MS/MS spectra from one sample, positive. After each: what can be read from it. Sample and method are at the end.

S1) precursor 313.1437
- over 20%: 91.055, 149.023 [C8H5O3+], 205.087 [C12H13O3+]
- up to 20%: 65.039 [C5H5+], 105.028, 127.018, 239.071 [C15H11O3+]
Interpretation: Ion formula C19H21O4+; adduct and structure open. Class: Benzene and substituted derivatives. Estimated probability 1.00. Elutes at 7.5 min.

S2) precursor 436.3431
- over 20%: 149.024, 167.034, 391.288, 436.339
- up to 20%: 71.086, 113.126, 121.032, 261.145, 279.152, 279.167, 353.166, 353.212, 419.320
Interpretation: Precursor loses C2H7N to 391.288. Fragments with one fitting formula: 71.086 C5H11+. Ranked ion formulas (unconfirmed): C23H50NO4S+, score 0.08. Elutes at 7.5 min.

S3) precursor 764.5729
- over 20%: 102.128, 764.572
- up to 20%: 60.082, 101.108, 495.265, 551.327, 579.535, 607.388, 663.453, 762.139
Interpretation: Fragments with one fitting formula: 102.128 C6H16N+, 101.108 C5H13N2+. Elutes at 7.6 min.

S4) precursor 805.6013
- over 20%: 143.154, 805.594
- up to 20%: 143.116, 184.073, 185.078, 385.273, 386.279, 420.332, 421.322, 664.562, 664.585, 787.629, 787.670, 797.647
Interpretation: Precursor loses C2H8NO4P to 664.585. Fragments with one fitting formula: 143.154 C8H19N2+. Elutes at 7.6 min.

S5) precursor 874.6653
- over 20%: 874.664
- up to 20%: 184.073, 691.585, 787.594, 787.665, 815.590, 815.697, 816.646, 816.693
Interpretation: Ion formula probably C52H93NO7P+. A better scan would help confirm this. Elutes at 7.8 min.

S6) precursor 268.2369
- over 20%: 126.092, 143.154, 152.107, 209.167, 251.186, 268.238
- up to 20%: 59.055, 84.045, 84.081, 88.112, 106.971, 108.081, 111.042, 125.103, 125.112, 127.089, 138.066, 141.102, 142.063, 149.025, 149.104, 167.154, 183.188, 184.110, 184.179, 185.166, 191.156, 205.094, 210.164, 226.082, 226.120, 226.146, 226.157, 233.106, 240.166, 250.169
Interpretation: Fragments with one fitting formula: 167.154 C10H19N2+, 143.154 C8H19N2+, 108.081 C7H10N+, 84.081 C5H10N+. Often a marker: 84.081 (lysine or pipecolate immonium); isomers are possible. Elutes at 7.9 min.

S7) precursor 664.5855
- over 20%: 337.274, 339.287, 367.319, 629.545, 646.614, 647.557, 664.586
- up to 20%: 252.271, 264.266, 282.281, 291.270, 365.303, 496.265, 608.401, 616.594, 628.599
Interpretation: Ion formula C41H78NO5+; adduct and structure open. A better scan would help confirm this. Elutes at 8.1 min.

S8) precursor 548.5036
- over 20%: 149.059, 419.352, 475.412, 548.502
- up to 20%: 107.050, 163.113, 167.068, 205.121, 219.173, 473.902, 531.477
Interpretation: Ion formula C35H66NO3+; adduct and structure open. A better scan would help confirm this. Elutes at 8.2 min.

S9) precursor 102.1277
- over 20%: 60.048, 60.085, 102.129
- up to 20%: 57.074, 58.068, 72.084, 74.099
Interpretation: Ion formula probably C6H16N+. Elutes at 8.3 min.

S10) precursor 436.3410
- over 20%: 149.023 [C8H5O3+], 391.282, 436.343 [C26H46NO4+ precursor]
- up to 20%: 71.087, 88.113, 102.129, 167.034 [C8H7O4+], 261.151, 279.159 [C16H23O4+], 279.167, 335.152, 353.215, 391.305, 419.317 [C26H43O4+]
Interpretation: Ion C26H46NO4+, likely [M+NH4]+ of C26H42O4; structure open. Class: Benzene and substituted derivatives. A better scan would help confirm this. Estimated probability 0.84. Elutes at 8.3 min.

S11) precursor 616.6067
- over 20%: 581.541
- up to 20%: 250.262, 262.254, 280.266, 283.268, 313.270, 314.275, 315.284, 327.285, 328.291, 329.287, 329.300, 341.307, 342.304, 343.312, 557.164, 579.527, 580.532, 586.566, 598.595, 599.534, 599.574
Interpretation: Ion formula probably C41H78NO2+. A better scan would help confirm this. Elutes at 8.4 min.

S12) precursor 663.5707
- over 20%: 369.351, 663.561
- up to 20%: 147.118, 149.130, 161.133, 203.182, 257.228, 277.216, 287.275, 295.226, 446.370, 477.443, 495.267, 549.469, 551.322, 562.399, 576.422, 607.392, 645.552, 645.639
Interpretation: Ranked ion formulas (unconfirmed): C45H75O3+, score 0.56. The first would be C45H74O3 as [M+H]+. If C45H75O3+: assigned ions: 369.351 C27H45+, 295.226 C18H31O3+, 277.216 C18H29O2+. Elutes at 8.5 min.

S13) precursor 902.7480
- over 20%: 293.211 [C18H29O3+], 575.503 [C37H67O4+], 603.461 [C37H63O6+], 605.476 [C37H65O6+], 629.477 [C39H65O6+], 631.494 [C39H67O6+], 885.713
- up to 20%: 184.073, 275.197, 549.485, 577.514, 611.468, 719.627, 745.606, 843.622, 867.706 [C55H95O7+]
Interpretation: Ion formula probably C55H100NO8+. Elutes at 8.6 min.

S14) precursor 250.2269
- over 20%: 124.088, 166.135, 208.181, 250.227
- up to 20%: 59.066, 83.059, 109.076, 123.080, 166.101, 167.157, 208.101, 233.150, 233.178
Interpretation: Precursor loses C3H6 to 208.181. Fragments with one fitting formula: 109.076 C6H9N2+. Elutes at 8.7 min.

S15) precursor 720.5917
- over 20%: 369.351 [C27H45+], 703.567 [C47H75O4+]
- up to 20%: 59.063, 147.115, 161.133, 184.073, 243.211, 257.225, 317.211 [C20H29O3+], 335.221 [C20H31O4+], 425.364, 579.531, 605.544, 644.628
Interpretation: [M+NH4]+ of C47H74O4; best candidate, uncertain: CCCCCC(O)C=CC1C(=O)C=CC1CC=CCCCC(=O)OC1CCC2(C)C(=CCC3C2CCC2(C)C(C(C)CCCC(C)C)CCC32)C1. Class: Steroids and steroid derivatives. Estimated probability 0.61. Elutes at 8.8 min.
Structure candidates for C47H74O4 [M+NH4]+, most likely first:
CCCCCC(O)C=CC1C(=O)C=CC1CC=CCCCC(=O)OC1CCC2(C)C(=CCC3C2CCC2(C)C(C(C)CCCC(C)C)CCC32)C1, p=0.61
none of these, p=0.39

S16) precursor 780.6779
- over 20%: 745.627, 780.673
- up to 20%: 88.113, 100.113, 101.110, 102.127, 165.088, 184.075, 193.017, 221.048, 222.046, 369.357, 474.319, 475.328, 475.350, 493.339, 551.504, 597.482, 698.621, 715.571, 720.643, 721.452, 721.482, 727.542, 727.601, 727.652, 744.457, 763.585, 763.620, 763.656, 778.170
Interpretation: Fragments with one fitting formula: 102.127 C6H16N+, 88.113 C5H14N+. Elutes at 8.8 min.

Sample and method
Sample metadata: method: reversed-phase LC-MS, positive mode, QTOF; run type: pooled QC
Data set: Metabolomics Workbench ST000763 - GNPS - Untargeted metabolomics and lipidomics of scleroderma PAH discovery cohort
